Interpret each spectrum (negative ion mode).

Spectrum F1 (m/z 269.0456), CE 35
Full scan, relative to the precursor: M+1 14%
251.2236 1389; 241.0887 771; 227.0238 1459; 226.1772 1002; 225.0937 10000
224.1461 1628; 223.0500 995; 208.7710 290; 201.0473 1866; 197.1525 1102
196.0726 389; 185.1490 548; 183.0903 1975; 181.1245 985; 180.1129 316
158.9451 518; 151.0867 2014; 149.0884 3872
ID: Ion formula probably C15H9O5-. May be an in-source fragment. Some main peaks are unassigned, so the spectrum may be mixed. Elutes at 67.0 min.

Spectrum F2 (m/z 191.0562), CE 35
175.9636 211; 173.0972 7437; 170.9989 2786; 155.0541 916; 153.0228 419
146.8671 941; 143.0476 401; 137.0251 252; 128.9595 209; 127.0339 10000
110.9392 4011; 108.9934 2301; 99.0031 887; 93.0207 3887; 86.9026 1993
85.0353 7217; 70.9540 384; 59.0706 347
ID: Ion formula probably C7H11O6-. Some main peaks are unassigned, so the spectrum may be mixed. The spectrum may be mixed. Elutes at 67.3 min.

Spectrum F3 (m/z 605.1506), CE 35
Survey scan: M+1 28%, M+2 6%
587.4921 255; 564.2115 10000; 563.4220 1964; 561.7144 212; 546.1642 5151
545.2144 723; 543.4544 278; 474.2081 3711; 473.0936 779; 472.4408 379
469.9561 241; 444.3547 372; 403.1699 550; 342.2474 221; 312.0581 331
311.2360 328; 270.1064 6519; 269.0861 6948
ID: Ion formula probably C28H29O15-. Some main peaks are unassigned, so the spectrum may be mixed. Elutes at 68.0 min.

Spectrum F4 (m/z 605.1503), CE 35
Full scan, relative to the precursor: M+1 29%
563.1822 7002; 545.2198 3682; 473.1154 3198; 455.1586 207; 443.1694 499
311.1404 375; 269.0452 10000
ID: Ion formula probably C28H29O15-. Some main peaks are unassigned, so the spectrum may be mixed. Elutes at 67.0 min.

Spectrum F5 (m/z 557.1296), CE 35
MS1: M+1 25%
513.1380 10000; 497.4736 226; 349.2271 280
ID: Formula candidates: C27H25O13- 0.81. If right, neutral C27H26O13, [M-H]-. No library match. Elutes at 67.4 min.

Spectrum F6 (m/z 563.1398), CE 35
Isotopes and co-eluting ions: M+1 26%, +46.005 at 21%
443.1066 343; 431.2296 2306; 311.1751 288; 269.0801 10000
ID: Ion formula probably C26H27O14-. A better scan would help confirm this. Elutes at 68.0 min.

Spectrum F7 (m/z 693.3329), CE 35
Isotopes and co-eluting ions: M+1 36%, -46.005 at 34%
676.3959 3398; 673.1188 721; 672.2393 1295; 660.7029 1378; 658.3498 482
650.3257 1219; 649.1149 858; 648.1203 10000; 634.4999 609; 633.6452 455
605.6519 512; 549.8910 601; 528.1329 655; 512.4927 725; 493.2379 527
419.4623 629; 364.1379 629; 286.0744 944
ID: Ion formula probably C32H53O16-. A better scan would help confirm this. Some main peaks are unassigned, so the spectrum may be mixed. Elutes at 66.8 min.

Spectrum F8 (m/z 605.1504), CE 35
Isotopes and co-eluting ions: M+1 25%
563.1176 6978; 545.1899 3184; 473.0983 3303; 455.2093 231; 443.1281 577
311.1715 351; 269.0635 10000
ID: Ion formula C28H29O15-; adduct and structure open. A better scan would help confirm this. Elutes at 67.0 min.

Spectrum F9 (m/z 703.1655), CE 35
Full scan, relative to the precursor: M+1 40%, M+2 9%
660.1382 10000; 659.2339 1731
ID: Formula candidates: C28H35N2O17S- 0.37. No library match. Elutes at 67.1 min.

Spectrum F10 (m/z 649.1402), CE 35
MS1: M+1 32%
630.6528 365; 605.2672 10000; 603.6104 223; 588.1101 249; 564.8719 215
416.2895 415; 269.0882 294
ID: Ion formula probably C29H29O17-. A better scan would help confirm this. Some main peaks are unassigned, so the spectrum may be mixed. Elutes at 67.6 min.

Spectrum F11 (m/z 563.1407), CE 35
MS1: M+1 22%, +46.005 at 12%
443.0703 467; 431.2347 1663; 311.1834 222; 269.0159 10000 "C7H9O11-"
ID: Ion formula probably C26H27O14-. A better scan would help confirm this. Elutes at 67.4 min.

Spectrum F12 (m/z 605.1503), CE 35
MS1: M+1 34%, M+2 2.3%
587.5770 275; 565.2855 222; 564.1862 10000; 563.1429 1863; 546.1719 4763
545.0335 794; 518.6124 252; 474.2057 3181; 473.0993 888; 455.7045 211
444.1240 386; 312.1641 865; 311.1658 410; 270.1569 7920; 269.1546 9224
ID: Ion formula probably C28H29O15-. A better scan would help confirm this. Some main peaks are unassigned, so the spectrum may be mixed. Elutes at 68.1 min.

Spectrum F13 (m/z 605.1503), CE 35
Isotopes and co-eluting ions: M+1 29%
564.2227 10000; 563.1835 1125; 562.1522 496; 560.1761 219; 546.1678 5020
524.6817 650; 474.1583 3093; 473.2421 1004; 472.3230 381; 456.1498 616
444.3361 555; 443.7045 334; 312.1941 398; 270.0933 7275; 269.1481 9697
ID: Ion formula probably C28H29O15-. A better scan would help confirm this. Some main peaks are unassigned, so the spectrum may be mixed. Elutes at 68.1 min.

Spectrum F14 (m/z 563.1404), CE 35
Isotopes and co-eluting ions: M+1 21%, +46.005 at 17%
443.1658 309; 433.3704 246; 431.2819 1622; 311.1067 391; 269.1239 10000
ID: Ion formula probably C26H27O14-. Elutes at 68.0 min.

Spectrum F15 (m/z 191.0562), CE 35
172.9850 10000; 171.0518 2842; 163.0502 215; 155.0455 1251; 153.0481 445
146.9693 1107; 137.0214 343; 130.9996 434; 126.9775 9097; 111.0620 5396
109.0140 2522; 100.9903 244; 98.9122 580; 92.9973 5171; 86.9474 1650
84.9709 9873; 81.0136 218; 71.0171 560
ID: Ion formula probably C7H11O6-. Some main peaks are unassigned, so the spectrum may be mixed. Elutes at 67.3 min.

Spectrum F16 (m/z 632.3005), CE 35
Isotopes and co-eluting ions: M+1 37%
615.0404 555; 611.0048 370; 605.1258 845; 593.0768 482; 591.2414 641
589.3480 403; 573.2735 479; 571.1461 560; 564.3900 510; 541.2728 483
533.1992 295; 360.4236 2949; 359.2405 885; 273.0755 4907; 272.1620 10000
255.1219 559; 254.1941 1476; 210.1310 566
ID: Formula candidates: C38H44F2NO3S- 0.17. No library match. Elutes at 67.8 min.

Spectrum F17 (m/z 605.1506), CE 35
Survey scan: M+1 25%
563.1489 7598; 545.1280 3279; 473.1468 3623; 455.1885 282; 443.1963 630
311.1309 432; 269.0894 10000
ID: Ion formula C28H29O15-; adduct and structure open. A better scan would help confirm this. Elutes at 67.6 min.

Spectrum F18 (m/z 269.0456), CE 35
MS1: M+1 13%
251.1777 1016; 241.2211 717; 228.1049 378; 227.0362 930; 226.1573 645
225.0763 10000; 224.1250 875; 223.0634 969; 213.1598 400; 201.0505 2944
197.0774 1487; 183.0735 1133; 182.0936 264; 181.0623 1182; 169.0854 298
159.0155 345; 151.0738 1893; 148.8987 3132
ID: Ion formula probably C15H9O5-. Some main peaks are unassigned, so the spectrum may be mixed. Elutes at 66.9 min.

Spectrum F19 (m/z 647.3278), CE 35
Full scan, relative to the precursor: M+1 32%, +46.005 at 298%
629.4342 472; 605.1972 1020; 603.1470 242; 600.9781 221; 587.1782 1450
563.1851 691; 415.2879 5396; 397.2603 10000 "C22H37O6-"; 287.1287 201; 253.2084 526
249.2762 801; 235.1201 634
ID: Ion formula probably C31H51O14-. Another ion of the same compound would help confirm this. Elutes at 66.9 min.

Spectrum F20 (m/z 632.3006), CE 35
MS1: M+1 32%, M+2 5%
614.0438 231; 359.3126 2406; 272.0613 10000 "C16H13ClO2-•"; 254.1030 2183 "C7H17ClN5O3-"; 210.1714 426
179.0611 313
ID: Ion formula probably C35H43ClN5O4-. Elutes at 67.7 min.

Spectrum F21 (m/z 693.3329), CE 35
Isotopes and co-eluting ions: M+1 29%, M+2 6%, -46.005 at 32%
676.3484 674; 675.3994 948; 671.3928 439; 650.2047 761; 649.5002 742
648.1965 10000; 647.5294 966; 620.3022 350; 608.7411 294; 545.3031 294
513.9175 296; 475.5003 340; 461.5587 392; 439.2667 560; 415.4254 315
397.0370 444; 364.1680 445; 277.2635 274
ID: Ion formula probably C32H53O16-. A better scan would help confirm this. Some main peaks are unassigned, so the spectrum may be mixed. Elutes at 66.9 min.

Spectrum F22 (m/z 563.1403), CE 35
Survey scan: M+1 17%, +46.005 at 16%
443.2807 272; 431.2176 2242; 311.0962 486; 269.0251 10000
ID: Ion formula probably C26H27O14-. A better scan would help confirm this. Elutes at 67.4 min.

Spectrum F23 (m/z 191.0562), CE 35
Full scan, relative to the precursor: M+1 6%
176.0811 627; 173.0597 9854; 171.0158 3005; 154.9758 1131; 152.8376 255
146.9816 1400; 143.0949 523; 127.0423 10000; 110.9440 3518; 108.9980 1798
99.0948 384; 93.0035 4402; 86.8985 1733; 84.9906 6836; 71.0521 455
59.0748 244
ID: Ion C7H11O6-, likely [M-H]- of C7H12O6; structure open. Some main peaks are unassigned, so the spectrum may be mixed. Elutes at 67.9 min.

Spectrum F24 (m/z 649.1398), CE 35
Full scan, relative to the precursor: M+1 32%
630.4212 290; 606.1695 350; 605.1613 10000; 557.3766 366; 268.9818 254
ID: Ion formula probably C29H29O17-. A better scan would help confirm this. Some main peaks are unassigned, so the spectrum may be mixed. Elutes at 67.7 min.

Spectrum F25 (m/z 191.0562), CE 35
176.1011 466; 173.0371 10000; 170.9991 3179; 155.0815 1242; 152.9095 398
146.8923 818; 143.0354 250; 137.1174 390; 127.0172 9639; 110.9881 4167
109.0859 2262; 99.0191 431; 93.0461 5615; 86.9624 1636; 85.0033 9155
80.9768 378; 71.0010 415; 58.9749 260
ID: Ion formula probably C7H11O6-. A better scan would help confirm this. Some main peaks are unassigned, so the spectrum may be mixed. Elutes at 67.9 min.

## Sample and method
Listed for the study as a whole: Petroselinum crispum, blank sample
Acquired on: LTQ-FT (Thermo Fisher Scientific)
Run details: organism: Petroselinum crispum; treatment: greenhouse grown; tissue: shoot; cultivar: Paramount
Project: LC-MS analysis of parsley
Accession: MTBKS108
